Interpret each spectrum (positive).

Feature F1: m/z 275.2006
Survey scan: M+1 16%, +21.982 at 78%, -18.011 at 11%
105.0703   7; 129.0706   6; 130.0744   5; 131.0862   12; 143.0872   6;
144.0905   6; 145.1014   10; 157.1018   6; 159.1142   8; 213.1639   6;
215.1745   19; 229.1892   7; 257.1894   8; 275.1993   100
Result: Ion formula C18H27O2+; adduct and structure open. (p = 1.00). tR 11.4 min. Energy setting: 32.
Peak formulas, by exact mass: m/z 105.0703 C8H9+ | m/z 129.0706 C10H9+ | m/z 131.0862 C10H11+ | m/z 145.1014 C11H13+ | m/z 157.1018 C12H13+ | m/z 213.1639 C16H21+ | m/z 257.1894 C18H25O+ | m/z 275.1993 C18H27O2+ (precursor)

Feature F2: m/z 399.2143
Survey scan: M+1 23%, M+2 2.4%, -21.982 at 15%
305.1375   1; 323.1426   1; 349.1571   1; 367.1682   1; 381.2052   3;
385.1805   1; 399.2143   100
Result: [M+Na]+ of C22H32O5; a weak lead is 17-hydroxy-E4-neuroprostane, CCC=CCC(O)C=CC1C(O)CC(=O)C1CC=CCC=CCCC(=O)O or something close to it. tR 11.4 min. Energy setting: 32.

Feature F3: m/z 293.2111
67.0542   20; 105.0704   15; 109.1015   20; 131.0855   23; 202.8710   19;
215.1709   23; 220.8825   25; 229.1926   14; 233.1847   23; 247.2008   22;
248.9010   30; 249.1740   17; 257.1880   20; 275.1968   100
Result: Ion formula C18H29O3+; adduct and structure open. The spectrum may be mixed. tR 11.4 min. Energy setting: 32.

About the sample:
Instrument: Thermo Q Exactive HF-X Orbitrap
Run type: pooled QC
Run details: material: Seminal plasma; chromatography: Reversed phase; Acquity UPLC HSS T3 C18 (100 x 2.1mm, 1.8um)
Dataset: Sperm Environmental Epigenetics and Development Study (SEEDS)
